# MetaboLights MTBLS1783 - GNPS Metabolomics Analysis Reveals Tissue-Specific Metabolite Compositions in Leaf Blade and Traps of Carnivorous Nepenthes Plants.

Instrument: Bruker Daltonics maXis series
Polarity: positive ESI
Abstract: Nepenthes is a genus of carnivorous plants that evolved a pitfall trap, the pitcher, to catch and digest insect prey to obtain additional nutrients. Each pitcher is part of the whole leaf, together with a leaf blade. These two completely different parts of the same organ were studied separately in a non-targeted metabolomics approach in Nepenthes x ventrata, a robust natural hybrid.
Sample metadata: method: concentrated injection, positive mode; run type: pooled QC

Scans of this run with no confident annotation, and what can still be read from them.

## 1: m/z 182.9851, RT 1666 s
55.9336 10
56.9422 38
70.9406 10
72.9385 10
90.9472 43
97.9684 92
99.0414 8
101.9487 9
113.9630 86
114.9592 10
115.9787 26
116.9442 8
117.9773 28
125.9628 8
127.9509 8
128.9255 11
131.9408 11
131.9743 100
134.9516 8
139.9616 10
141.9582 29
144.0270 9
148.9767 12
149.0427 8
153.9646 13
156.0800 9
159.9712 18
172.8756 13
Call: Likely inorganic or metal-containing ion.

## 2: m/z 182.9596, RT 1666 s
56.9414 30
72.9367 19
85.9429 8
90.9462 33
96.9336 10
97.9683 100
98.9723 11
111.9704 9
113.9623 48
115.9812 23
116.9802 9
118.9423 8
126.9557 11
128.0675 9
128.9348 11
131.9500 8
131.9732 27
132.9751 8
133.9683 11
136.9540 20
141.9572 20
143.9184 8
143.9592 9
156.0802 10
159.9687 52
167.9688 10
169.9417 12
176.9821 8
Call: Likely inorganic or metal-containing ion.

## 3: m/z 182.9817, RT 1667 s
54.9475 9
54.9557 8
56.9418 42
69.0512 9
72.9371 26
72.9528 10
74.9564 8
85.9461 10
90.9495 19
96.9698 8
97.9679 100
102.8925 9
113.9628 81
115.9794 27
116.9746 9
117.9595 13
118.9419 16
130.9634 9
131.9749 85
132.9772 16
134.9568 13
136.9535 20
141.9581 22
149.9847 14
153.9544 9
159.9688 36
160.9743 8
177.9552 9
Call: Likely inorganic or metal-containing ion.

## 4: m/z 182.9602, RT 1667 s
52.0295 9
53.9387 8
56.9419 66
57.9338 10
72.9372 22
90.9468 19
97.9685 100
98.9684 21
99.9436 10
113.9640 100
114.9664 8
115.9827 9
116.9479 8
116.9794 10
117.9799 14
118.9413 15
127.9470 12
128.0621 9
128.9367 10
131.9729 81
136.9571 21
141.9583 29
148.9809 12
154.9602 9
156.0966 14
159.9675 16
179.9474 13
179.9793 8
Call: Likely inorganic or metal-containing ion.

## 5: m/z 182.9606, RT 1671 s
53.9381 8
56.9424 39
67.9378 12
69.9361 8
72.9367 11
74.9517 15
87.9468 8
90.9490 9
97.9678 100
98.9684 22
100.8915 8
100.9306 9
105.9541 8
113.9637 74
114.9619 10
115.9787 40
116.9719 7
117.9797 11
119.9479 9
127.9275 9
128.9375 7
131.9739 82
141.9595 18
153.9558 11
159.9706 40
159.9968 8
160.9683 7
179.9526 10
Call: Likely inorganic or metal-containing ion.

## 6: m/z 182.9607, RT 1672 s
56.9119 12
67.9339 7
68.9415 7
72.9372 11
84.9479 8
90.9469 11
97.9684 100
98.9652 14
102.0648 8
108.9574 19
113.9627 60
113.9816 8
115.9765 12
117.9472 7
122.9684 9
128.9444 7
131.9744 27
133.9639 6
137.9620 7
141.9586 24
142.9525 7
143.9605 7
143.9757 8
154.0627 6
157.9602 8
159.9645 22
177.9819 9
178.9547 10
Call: Likely inorganic or metal-containing ion.

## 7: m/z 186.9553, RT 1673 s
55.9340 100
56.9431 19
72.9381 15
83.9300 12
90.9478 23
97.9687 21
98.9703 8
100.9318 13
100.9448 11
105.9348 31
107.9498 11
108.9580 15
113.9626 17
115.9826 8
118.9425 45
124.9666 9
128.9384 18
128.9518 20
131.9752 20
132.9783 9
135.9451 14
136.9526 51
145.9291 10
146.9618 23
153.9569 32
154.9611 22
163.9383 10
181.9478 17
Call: Likely inorganic or metal-containing ion.

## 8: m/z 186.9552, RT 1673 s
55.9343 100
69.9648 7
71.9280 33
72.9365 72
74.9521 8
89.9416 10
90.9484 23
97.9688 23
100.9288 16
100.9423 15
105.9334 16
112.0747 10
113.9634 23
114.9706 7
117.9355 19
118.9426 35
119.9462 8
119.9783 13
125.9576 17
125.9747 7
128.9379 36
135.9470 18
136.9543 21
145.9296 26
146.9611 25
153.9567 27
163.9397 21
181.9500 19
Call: Likely inorganic or metal-containing ion.

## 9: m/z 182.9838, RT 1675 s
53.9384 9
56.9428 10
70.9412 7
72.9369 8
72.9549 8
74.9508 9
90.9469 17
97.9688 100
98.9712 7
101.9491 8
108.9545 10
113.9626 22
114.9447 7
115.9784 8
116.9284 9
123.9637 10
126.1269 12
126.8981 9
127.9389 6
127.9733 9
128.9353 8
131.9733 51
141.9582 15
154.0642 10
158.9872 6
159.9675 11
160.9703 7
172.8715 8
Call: Likely inorganic or metal-containing ion.

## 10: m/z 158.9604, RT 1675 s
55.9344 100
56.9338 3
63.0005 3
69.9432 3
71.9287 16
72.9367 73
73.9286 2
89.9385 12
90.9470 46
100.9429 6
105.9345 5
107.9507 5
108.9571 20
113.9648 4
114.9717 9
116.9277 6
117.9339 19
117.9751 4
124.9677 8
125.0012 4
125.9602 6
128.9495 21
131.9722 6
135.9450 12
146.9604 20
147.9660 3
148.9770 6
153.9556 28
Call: Likely inorganic or metal-containing ion.

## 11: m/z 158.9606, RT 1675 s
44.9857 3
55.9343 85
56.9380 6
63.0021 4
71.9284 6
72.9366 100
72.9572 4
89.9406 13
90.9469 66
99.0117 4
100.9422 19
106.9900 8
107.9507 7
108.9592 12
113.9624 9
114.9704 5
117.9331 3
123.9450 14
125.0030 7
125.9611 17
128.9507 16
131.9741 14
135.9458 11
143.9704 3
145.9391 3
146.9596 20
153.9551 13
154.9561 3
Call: Likely inorganic or metal-containing ion.

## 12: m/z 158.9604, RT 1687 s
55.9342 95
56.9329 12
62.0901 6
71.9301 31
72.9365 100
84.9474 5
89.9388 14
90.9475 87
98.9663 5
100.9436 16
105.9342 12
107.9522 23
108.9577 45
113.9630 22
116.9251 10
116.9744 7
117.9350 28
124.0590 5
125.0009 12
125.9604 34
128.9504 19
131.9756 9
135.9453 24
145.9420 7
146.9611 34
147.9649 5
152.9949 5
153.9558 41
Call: Likely inorganic or metal-containing ion.

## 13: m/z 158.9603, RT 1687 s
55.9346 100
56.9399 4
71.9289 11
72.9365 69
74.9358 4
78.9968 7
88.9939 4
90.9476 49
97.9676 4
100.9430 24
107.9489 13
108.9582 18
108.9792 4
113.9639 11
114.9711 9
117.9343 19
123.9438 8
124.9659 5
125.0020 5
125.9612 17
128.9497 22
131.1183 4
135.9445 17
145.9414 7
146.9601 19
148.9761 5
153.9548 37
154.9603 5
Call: Likely inorganic or metal-containing ion.

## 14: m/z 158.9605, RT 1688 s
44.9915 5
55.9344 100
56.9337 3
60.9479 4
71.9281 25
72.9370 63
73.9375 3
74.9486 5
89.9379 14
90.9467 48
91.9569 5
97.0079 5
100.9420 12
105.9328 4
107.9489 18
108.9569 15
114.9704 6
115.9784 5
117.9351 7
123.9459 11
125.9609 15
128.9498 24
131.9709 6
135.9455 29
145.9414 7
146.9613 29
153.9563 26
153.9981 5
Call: Likely inorganic or metal-containing ion.

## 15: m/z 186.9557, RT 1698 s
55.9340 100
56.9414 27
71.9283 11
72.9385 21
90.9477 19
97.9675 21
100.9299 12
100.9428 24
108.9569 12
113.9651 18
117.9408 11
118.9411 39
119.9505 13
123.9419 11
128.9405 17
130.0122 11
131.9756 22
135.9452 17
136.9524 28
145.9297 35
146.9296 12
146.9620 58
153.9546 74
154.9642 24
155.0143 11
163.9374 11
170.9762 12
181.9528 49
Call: Likely inorganic or metal-containing ion.

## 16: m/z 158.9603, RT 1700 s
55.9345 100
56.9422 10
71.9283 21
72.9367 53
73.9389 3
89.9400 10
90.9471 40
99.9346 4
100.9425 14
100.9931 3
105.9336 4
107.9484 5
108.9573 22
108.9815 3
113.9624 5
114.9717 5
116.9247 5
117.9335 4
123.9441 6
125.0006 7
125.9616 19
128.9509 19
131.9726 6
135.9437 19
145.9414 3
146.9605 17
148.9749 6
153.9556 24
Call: Likely inorganic or metal-containing ion.

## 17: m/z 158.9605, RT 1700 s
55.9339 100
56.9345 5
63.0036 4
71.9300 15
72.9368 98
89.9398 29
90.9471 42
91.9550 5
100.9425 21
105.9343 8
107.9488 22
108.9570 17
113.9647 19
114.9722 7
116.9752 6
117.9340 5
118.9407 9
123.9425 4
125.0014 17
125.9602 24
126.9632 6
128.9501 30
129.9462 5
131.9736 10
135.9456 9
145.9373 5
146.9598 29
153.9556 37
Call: Likely inorganic or metal-containing ion.

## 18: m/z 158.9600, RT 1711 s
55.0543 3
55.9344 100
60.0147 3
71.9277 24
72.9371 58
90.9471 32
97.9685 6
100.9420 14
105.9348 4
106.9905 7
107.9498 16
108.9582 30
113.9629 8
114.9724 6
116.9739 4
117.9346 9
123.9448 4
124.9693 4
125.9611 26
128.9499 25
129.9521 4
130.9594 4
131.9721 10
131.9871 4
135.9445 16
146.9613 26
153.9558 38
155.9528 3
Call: Likely inorganic or metal-containing ion.

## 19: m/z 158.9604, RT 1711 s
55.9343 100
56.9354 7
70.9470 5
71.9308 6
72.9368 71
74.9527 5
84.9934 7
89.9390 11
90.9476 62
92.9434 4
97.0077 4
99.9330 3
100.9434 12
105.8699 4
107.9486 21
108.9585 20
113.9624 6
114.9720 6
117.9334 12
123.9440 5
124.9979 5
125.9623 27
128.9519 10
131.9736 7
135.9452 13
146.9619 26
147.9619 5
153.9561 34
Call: Likely inorganic or metal-containing ion.
